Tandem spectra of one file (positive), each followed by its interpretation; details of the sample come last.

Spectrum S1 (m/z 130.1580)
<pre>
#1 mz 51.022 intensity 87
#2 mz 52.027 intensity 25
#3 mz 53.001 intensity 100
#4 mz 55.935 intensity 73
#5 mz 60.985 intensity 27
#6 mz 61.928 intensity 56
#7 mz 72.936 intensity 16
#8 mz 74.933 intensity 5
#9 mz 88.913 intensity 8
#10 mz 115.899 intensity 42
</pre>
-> Tentative composition C8H20N+. A better scan would help confirm this. Some main peaks are unassigned, so the spectrum may be mixed. Eluted at 0.8 min.

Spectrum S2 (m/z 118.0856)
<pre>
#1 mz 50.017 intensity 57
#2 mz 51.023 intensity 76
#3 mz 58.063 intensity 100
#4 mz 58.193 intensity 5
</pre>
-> Ion formula C5H12NO2+; adduct and structure open. A better scan would help confirm this. Some main peaks are unassigned, so the spectrum may be mixed. Eluted at 0.4 min.

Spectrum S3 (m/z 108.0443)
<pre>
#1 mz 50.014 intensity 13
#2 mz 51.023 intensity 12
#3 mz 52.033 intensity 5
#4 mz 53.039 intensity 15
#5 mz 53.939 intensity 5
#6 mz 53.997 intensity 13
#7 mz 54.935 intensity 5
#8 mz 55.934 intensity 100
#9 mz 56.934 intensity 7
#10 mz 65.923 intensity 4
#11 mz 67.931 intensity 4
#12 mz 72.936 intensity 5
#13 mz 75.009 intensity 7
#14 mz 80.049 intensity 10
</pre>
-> Ion C6H6NO+, likely [M+H]+ of C6H5NO; structure open. Some main peaks are unassigned, so the spectrum may be mixed. Eluted at 0.4 min.

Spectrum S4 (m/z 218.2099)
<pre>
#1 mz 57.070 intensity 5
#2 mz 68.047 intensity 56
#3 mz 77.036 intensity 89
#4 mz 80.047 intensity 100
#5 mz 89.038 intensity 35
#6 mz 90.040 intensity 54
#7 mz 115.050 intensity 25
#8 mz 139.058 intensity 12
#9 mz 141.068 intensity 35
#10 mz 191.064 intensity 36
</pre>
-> Tentative composition C12H28NO2+. A better scan would help confirm this. Some main peaks are unassigned, so the spectrum may be mixed. Eluted at 1.3 min.

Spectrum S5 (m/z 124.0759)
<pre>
#1 mz 51.023 intensity 44 (C4H3+ (C3H7NO lost))
#2 mz 53.039 intensity 100 (C4H5+ (C3H5NO lost))
#3 mz 55.935 intensity 48
#4 mz 57.935 intensity 17
#5 mz 67.022 intensity 15
#6 mz 67.934 intensity 8
#7 mz 69.015 intensity 8
#8 mz 78.030 intensity 6
#9 mz 80.048 intensity 80 (C5H6N+ (C2H4O lost))
#10 mz 81.045 intensity 21
</pre>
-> Ion C7H10NO+, likely [M+H]+ of C7H9NO; structure open. Eluted at 0.5 min.
Possible structures for C7H10NO [M]+ (probability): 0.17 2-pyridin-1-ium-1-ylethanol, OCC[n+]1ccccc1; 0.83 not listed

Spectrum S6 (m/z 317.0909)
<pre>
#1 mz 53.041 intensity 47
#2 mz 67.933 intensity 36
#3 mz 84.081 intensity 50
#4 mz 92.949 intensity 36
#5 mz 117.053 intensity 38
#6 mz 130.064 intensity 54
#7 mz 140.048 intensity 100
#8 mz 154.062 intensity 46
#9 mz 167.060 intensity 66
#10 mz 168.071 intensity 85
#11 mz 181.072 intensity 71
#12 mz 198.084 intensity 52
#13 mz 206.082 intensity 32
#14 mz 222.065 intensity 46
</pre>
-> Low-mass fragments fit 117.053 C5H9O3+, 84.081 C5H10N+. Commonly read as 84.081 (lysine or pipecolate immonium), though other structures fit. Eluted at 0.9 min.

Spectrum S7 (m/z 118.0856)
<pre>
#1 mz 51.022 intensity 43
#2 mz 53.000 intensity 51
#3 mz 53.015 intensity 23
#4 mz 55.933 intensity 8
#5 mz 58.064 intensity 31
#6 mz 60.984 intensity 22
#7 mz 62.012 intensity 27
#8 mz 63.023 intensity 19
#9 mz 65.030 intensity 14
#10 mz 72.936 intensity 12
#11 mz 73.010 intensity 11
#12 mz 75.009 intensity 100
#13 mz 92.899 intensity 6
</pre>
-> Tentative composition C5H12NO2+. Some main peaks are unassigned, so the spectrum may be mixed. Eluted at 1.0 min.

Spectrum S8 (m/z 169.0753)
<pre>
#1 mz 62.015 intensity 18
#2 mz 63.023 intensity 100 (C5H3+)
#3 mz 64.027 intensity 17
#4 mz 65.037 intensity 32 (C5H5+)
#5 mz 73.007 intensity 13
#6 mz 75.022 intensity 26
#7 mz 87.020 intensity 22
#8 mz 88.030 intensity 50
#9 mz 89.038 intensity 86 (C7H5+ (C4H4N2 lost))
#10 mz 90.040 intensity 11
#11 mz 113.038 intensity 51 (C9H5+ (C2H4N2 lost))
#12 mz 114.042 intensity 25
#13 mz 115.054 intensity 57 (C9H7+ (C2H2N2 lost))
#14 mz 140.046 intensity 33
</pre>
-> [M+H]+ of C11H8N2; best candidate, uncertain: Norharman, c1ccc2c(c1)[nH]c1cnccc12. Eluted at 1.1 min.
Possible structures for C11H8N2 [M+H]+ (probability): 0.53 Norharman, c1ccc2c(c1)[nH]c1cnccc12; 0.04 C1=Cc2c[nH]c3cccc(c23)C=N1; 0.43 not listed

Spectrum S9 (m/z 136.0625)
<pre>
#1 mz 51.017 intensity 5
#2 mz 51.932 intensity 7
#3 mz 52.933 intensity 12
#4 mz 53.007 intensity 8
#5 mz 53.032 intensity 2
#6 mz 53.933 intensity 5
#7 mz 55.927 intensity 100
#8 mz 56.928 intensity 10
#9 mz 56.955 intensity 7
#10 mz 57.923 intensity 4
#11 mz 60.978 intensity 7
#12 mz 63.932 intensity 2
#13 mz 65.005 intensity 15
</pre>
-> Tentative composition C5H6N5+. A better scan would help confirm this. Some main peaks are unassigned, so the spectrum may be mixed. Eluted at 0.5 min.

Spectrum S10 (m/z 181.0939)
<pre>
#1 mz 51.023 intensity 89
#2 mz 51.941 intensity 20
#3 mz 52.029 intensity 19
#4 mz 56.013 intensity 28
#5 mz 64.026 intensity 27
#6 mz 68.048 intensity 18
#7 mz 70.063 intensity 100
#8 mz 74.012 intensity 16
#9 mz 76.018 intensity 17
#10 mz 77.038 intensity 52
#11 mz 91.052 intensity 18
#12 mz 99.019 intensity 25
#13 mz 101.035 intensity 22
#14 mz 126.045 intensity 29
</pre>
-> Low-mass fragments fit 70.063 C4H8N+, 56.013 C2H2NO+. Commonly read as 70.063 (proline immonium), though other structures fit. Eluted at 1.0 min.

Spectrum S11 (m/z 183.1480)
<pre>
#1 mz 51.024 intensity 16 (C4H3+)
#2 mz 56.047 intensity 17
#3 mz 63.022 intensity 24 (C5H3+)
#4 mz 65.036 intensity 26
#5 mz 68.048 intensity 32 (C4H6N+)
#6 mz 70.064 intensity 29 (C4H8N+)
#7 mz 75.023 intensity 23
#8 mz 88.029 intensity 65
#9 mz 89.038 intensity 78 (C7H5+ (C3H14N2O lost))
#10 mz 91.050 intensity 22
#11 mz 94.062 intensity 25
#12 mz 99.020 intensity 16
#13 mz 115.051 intensity 100
#14 mz 140.047 intensity 21
</pre>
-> Ion C10H19N2O+, likely [M+H]+ of C10H18N2O; structure open. A better scan would help confirm this. Eluted at 1.2 min.

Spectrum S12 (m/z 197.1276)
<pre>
#1 mz 54.032 intensity 15 (C3H4N+)
#2 mz 57.055 intensity 11
#3 mz 65.041 intensity 11
#4 mz 66.041 intensity 16
#5 mz 68.048 intensity 19 (C4H6N+)
#6 mz 70.065 intensity 60 (C4H8N+)
#7 mz 71.067 intensity 11
#8 mz 77.038 intensity 100 (C6H5+)
#9 mz 87.021 intensity 17
#10 mz 88.029 intensity 14
#11 mz 97.037 intensity 16
#12 mz 101.038 intensity 13 (C8H5+ (C2H12N2O2 lost))
#13 mz 103.051 intensity 14 (C3H7N2O2+ (C7H10 lost))
#14 mz 127.054 intensity 21
</pre>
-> Ion C10H17N2O2+, likely [M+H]+ of C10H16N2O2; structure open. Eluted at 1.0 min.

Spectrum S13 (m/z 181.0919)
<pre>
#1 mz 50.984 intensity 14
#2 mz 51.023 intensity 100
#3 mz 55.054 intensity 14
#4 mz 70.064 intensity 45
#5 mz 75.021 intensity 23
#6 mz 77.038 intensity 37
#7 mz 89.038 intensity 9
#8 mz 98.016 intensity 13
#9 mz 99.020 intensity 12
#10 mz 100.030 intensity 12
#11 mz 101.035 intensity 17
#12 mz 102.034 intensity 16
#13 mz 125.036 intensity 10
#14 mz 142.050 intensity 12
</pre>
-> Unassigned. Eluted at 1.0 min.

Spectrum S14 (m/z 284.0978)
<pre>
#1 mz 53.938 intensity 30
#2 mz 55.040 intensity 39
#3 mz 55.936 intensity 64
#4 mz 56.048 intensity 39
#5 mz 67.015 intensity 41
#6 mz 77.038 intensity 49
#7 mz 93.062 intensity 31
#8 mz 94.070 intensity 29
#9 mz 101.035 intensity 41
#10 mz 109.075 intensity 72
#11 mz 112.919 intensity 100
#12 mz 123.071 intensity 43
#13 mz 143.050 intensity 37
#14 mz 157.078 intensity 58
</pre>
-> Low-mass fragments fit 56.048 C3H6N+. Eluted at 0.8 min.

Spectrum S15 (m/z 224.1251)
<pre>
#1 mz 51.022 intensity 100 (C4H3+)
#2 mz 52.031 intensity 13
#3 mz 65.038 intensity 22 (C5H5+)
#4 mz 66.041 intensity 26
#5 mz 70.066 intensity 16 (C4H8N+)
#6 mz 71.068 intensity 31
#7 mz 77.038 intensity 74 (C6H5+)
#8 mz 78.046 intensity 13
#9 mz 91.053 intensity 53 (C7H7+)
#10 mz 92.049 intensity 18 (C6H6N+)
#11 mz 99.016 intensity 11
#12 mz 102.040 intensity 10
#13 mz 117.063 intensity 14
#14 mz 140.853 intensity 9
</pre>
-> Tentative composition C12H18NO3+. A better scan would help confirm this. Eluted at 0.8 min.

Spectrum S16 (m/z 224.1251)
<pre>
#1 mz 51.023 intensity 68 (C4H3+)
#2 mz 51.941 intensity 19
#3 mz 53.937 intensity 9
#4 mz 65.038 intensity 77 (C5H5+)
#5 mz 77.037 intensity 100 (C6H5+)
#6 mz 91.055 intensity 22 (C7H7+)
#7 mz 92.055 intensity 44
</pre>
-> Tentative composition C12H18NO3+. A better scan would help confirm this. Eluted at 0.1 min.

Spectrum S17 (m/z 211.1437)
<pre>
#1 mz 51.022 intensity 64 (C4H3+)
#2 mz 53.038 intensity 3
#3 mz 55.053 intensity 3
#4 mz 63.020 intensity 3
#5 mz 65.039 intensity 10 (C5H5+)
#6 mz 68.051 intensity 5
#7 mz 69.057 intensity 3
#8 mz 70.064 intensity 100 (C4H8N+)
#9 mz 71.067 intensity 3
#10 mz 77.038 intensity 55 (C6H5+)
#11 mz 78.040 intensity 5
#12 mz 89.041 intensity 4
#13 mz 115.051 intensity 4
#14 mz 116.052 intensity 4
</pre>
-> Tentatively Cyclo(proline-leucine), CC(C)CC1NC(=O)C2CCCN2C1=O or a related isomer (C11H18N2O2, [M+H]+). Eluted at 1.1 min.
Possible structures for C11H18N2O2 [M+H]+ (probability): 0.51 Cyclo(proline-leucine), CC(C)CC1NC(=O)C2CCCN2C1=O; 0.49 not listed

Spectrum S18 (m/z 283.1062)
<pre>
#1 mz 54.032 intensity 43 (C3H4N+)
#2 mz 55.039 intensity 28
#3 mz 56.965 intensity 28
#4 mz 64.015 intensity 46
#5 mz 65.039 intensity 25 (C5H5+)
#6 mz 69.002 intensity 40
#7 mz 77.037 intensity 77
#8 mz 81.045 intensity 46 (C4H5N2+)
#9 mz 94.066 intensity 26 (C6H8N+)
#10 mz 103.056 intensity 40
#11 mz 104.053 intensity 33
#12 mz 115.054 intensity 100 (C9H7+)
#13 mz 130.064 intensity 49 (C9H8N+)
#14 mz 140.049 intensity 46 (C10H6N+)
</pre>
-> Ion C16H15N2O3+, likely [M+H]+ of C16H14N2O3; structure open. A better scan would help confirm this. Eluted at 0.9 min.

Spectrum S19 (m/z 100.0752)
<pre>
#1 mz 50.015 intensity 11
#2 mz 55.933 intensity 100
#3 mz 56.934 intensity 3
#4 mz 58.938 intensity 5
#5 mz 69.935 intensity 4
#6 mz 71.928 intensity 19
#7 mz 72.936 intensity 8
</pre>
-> Tentative composition C5H10NO+. Some main peaks are unassigned, so the spectrum may be mixed. Eluted at 0.7 min.

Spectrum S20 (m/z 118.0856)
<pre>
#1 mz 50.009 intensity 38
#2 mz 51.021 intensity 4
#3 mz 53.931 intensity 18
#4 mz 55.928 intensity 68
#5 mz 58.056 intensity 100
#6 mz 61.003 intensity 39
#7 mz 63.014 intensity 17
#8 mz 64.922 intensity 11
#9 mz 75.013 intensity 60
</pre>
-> Tentative composition C5H12NO2+. A better scan would help confirm this. Some main peaks are unassigned, so the spectrum may be mixed. Eluted at 0.5 min.

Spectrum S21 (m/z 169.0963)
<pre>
#1 mz 51.021 intensity 23 (C4H3+)
#2 mz 54.032 intensity 29 (C3H4N+)
#3 mz 70.064 intensity 100 (C4H8N+ (C4H5NO2 lost))
#4 mz 71.067 intensity 19
#5 mz 77.036 intensity 10
#6 mz 90.039 intensity 10
#7 mz 113.039 intensity 5
#8 mz 141.053 intensity 7
</pre>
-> Tentative composition C8H13N2O2+. Eluted at 0.6 min.

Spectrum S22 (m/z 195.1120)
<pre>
#1 mz 51.022 intensity 23 (C4H3+)
#2 mz 54.034 intensity 6 (C3H4N+)
#3 mz 56.013 intensity 11 (C2H2NO+)
#4 mz 56.049 intensity 24 (C3H6N+)
#5 mz 57.024 intensity 6
#6 mz 57.935 intensity 6
#7 mz 63.023 intensity 7 (C5H3+)
#8 mz 68.050 intensity 14 (C4H6N+)
#9 mz 70.064 intensity 100 (C4H8N+)
#10 mz 71.020 intensity 12
#11 mz 77.037 intensity 16 (C6H5+)
#12 mz 84.029 intensity 10
#13 mz 93.046 intensity 8
#14 mz 139.054 intensity 10
</pre>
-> Ion C10H15N2O2+, likely [M+H]+ of C10H14N2O2; structure open. Eluted at 0.9 min.
Possible structures for C10H14N2O2 [M+H]+ (probability): 0.19 O=C1C2CCCN2C(=O)C2CCCN12; 0.81 not listed

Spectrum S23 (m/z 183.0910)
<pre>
#1 mz 51.024 intensity 17 (C4H3+)
#2 mz 62.014 intensity 12
#3 mz 63.023 intensity 100 (C5H3+)
#4 mz 65.039 intensity 37 (C5H5+)
#5 mz 66.040 intensity 12
#6 mz 75.022 intensity 11
#7 mz 77.038 intensity 16 (C6H5+)
#8 mz 89.038 intensity 85 (C7H5+ (C5H6N2 lost))
#9 mz 113.039 intensity 25 (C9H5+ (C3H6N2 lost))
#10 mz 114.044 intensity 20
#11 mz 115.052 intensity 32 (C9H7+ (C3H4N2 lost))
#12 mz 128.048 intensity 15 (C9H6N+ (C3H5N lost))
#13 mz 128.060 intensity 13
#14 mz 140.049 intensity 13 (C10H6N+ (C2H5N lost))
</pre>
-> [M+H]+ of C12H10N2; best candidate, uncertain: Harman, Cc1nccc2c1[nH]c1ccccc12. Eluted at 1.1 min.
Possible structures for C12H10N2 [M+H]+ (probability): 0.54 Harman, Cc1nccc2c1[nH]c1ccccc12; 0.03 Marinoquinoline A, Cc1nc2ccccc2c2cc[nH]c12; 0.43 not listed

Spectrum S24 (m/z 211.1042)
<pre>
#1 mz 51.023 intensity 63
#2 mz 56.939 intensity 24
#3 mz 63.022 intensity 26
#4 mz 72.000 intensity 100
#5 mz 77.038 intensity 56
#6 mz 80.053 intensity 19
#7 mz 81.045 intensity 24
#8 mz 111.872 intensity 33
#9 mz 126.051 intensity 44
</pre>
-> No confident match or formula. Eluted at 0.7 min.

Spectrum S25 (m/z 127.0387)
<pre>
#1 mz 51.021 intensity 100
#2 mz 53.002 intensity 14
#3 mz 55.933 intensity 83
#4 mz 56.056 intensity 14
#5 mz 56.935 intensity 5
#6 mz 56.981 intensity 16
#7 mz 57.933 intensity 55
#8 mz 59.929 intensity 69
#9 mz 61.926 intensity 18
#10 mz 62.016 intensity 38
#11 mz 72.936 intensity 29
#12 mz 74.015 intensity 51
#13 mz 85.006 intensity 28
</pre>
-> Ion formula C6H7O3+; adduct and structure open. Some main peaks are unassigned, so the spectrum may be mixed. Eluted at 0.9 min.

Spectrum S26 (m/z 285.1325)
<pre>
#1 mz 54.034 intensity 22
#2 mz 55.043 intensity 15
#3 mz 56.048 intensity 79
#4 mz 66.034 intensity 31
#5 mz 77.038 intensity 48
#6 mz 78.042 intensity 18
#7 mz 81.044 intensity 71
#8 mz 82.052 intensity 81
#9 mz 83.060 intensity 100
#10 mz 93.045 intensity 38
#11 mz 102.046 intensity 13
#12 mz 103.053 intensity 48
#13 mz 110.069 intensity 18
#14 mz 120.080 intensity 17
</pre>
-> Low-mass fragments fit 56.048 C3H6N+, 54.034 C3H4N+. Formula candidates: C15H17N4O2+ (88% of fragment height). Eluted at 0.6 min.

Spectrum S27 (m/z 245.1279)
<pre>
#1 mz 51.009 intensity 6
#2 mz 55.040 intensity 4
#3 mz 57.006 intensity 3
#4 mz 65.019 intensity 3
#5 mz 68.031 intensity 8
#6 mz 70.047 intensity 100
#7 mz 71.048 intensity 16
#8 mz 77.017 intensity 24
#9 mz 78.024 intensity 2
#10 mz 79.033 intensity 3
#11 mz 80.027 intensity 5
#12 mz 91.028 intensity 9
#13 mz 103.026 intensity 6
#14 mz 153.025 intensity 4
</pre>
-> Tentative composition C14H17N2O2+. A better scan would help confirm this. Some main peaks are unassigned, so the spectrum may be mixed. Eluted at 1.3 min.

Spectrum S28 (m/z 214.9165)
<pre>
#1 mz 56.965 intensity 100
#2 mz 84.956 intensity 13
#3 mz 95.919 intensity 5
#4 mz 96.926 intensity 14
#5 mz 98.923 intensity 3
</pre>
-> Likely inorganic or metal-containing ion. Eluted at 0.3 min.

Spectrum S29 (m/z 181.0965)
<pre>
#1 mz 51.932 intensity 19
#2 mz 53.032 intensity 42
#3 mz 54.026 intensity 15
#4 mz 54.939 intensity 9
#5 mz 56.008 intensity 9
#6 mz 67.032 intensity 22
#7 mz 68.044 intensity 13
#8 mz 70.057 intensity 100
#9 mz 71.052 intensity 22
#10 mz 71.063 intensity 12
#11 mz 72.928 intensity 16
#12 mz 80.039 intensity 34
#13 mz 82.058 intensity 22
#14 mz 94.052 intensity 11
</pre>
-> Ion formula C9H13N2O2+; adduct and structure open. A better scan would help confirm this. Some main peaks are unassigned, so the spectrum may be mixed. Eluted at 0.5 min.

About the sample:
Organism: Antarctic bacteria
Instrument: Agilent QTOF
Medium: IMA
Dataset: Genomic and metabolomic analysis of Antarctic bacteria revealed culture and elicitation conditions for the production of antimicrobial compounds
Keywords: Metabolome, Antarctic, Bacteria
